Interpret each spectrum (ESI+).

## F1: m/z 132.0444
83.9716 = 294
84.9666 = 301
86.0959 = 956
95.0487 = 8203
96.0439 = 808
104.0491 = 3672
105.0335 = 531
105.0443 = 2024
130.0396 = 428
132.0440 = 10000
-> C8H6NO+; most likely C8H5NO as [M+H]+. No structure assigned. Retention 175 s.

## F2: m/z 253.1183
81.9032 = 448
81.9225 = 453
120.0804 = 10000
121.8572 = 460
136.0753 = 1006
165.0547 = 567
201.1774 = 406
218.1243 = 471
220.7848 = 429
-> C12H17N2O4+; most likely C12H16N2O4 as [M+H]+. No structure assigned. Estimated probability 0.85. Retention 178 s.
Peaks:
- 120.0804 C8H10N+
- 136.0753 C8H10NO+
- 165.0547 C9H9O3+

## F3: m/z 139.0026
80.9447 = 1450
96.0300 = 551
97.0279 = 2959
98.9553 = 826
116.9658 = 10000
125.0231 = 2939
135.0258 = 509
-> Likely inorganic or metal-containing ion. Estimated probability 0.80. Retention 183 s.

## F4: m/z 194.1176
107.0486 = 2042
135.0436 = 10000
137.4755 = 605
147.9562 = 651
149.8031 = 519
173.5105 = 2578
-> Ion formula C11H16NO2+; adduct and structure open. Estimated probability 0.99. Retention 188 s.
Peaks:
- 107.0486 C7H7O+
- 135.0436 C8H7O2+

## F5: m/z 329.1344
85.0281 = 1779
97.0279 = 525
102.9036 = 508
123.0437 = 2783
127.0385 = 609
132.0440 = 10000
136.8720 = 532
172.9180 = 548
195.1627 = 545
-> Tentatively Dhurrin, N#CC(OC1OC(CO)C(O)C(O)C1O)c1ccc(O)cc1 or a related isomer (C14H17NO7, [M+NH4]+). Estimated probability 0.69. Retention 193 s.
Peaks:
- 85.0281 C4H5O2+
- 97.0279 C5H5O2+
- 123.0437 C7H7O2+
- 127.0385 C6H7O3+
- 132.0440 C8H6NO+
Chance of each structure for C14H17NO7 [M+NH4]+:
- Dhurrin, N#CC(OC1OC(CO)C(O)C(O)C1O)c1ccc(O)cc1 0.69
- something else 0.31

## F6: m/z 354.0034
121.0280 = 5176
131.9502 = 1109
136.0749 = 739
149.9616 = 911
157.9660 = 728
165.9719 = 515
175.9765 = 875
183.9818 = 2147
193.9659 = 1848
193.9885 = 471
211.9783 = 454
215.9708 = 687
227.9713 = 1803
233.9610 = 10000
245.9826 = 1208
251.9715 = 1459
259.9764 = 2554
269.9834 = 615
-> Likely inorganic or metal-containing ion. Estimated probability 0.80. Retention 194 s.

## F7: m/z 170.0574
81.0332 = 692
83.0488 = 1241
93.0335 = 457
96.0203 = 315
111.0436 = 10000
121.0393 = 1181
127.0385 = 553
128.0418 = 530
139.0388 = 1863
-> Small ions: 139.0388 C7H7O3+, 127.0385 C6H7O3+, 111.0436 C6H7O2+, 81.0332 C5H5O+. Candidate ion formulas, none certain: C4H13NO4P+ (score 0.26, explains 71%). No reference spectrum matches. Retention 195 s.

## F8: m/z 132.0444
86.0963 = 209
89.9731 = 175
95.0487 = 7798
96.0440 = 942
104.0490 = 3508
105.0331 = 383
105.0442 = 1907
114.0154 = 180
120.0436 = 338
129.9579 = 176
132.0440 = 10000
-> C8H6NO+; most likely C8H5NO as [M+H]+. No structure assigned. Retention 202 s.

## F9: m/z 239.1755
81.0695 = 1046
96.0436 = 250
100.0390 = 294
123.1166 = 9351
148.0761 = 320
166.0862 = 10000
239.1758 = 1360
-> Tentatively 1-(2,2,6,6-tetramethylpiperidin-4-yl)pyrrolidine-2,5-dione, CC1(C)CC(N2C(=O)CCC2=O)CC(C)(C)N1 (C13H22N2O2, [M+H]+). Estimated probability 0.53. Retention 205 s.
Peaks:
- 81.0695 C6H9+
- 123.1166 C9H15+
- 166.0862 C9H12NO2+
- 239.1758 precursor
Chance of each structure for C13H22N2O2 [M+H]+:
- 1-(2,2,6,6-tetramethylpiperidin-4-yl)pyrrolidine-2,5-dione, CC1(C)CC(N2C(=O)CCC2=O)CC(C)(C)N1 0.53
- something else 0.47

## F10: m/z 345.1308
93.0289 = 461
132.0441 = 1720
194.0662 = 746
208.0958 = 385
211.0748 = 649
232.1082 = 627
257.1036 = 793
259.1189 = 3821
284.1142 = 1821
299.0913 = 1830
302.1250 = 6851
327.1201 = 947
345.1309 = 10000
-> Reads as calcium adduct ion (CaC11H26N2O6Na+). Estimated probability 0.56. Retention 205 s.

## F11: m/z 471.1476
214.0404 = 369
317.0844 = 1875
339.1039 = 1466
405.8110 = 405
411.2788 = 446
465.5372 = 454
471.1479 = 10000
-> Tentative composition C19H28NaO12+. Estimated probability 0.73. Retention 209 s.
Peaks:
- 317.0844 C11H18NaO9+
- 339.1039 C14H20NaO8+
- 471.1479 precursor

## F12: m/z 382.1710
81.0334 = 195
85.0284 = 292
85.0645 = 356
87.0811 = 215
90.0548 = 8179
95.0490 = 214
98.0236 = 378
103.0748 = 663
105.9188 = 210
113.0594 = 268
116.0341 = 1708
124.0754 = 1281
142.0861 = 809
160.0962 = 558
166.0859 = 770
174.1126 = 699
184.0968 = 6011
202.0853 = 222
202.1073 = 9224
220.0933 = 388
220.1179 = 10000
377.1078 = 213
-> Tentatively CC(C)(COC1OC(CO)C(O)C(O)C1O)C(O)C(=O)NCCC(=O)O or a related isomer (C15H27NO10, [M+H]+). Class: Fatty Acyls. Estimated probability 0.68. Retention 215 s.
Peaks:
- 90.0548 C3H8NO2+
- 103.0748 C5H11O2+
- 116.0341 C4H6NO3+
- 124.0754 C7H10NO+
- 142.0861 C7H12NO2+
- 160.0962 C7H14NO3+
- 166.0859 C9H12NO2+
- 174.1126 C8H16NO3+
- 184.0968 C9H14NO3+
- 202.1073 C9H16NO4+
- 220.1179 C9H18NO5+
Chance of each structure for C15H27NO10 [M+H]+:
- CC(C)(COC1OC(CO)C(O)C(O)C1O)C(O)C(=O)NCCC(=O)O 0.20
- something else 0.80

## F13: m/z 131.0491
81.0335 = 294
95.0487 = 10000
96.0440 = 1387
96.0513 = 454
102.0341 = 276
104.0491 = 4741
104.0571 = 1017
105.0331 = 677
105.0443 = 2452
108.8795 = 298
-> Ion formula C9H7O+; adduct and structure open. This scan alone may not settle the call. Retention 216 s.

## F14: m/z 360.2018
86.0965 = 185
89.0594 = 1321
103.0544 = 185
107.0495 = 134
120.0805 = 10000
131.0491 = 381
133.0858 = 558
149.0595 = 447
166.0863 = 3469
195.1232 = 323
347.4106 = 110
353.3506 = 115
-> Small ions: 133.0858 C6H13O3+, 120.0805 C8H10N+, 89.0594 C4H9O2+. Commonly read as 120.0805 (phenylalanine immonium), though other structures fit. No formula scored well. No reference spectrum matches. Retention 216 s.

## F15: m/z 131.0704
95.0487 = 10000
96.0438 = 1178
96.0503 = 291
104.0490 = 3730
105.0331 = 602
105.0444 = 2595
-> C6H11O3+; most likely C6H10O3 as [M+H]+. No structure assigned. Estimated probability 0.86. Retention 228 s.
Peaks:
- 95.0487 C6H7O+

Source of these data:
Species: Sorghum bicolor
Mass spectrometer: Orbitrap Fusion
Strain: accession PI29
Material: root
Method: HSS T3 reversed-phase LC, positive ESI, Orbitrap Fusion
Project: Sorghum Root Metabolomics
MassIVE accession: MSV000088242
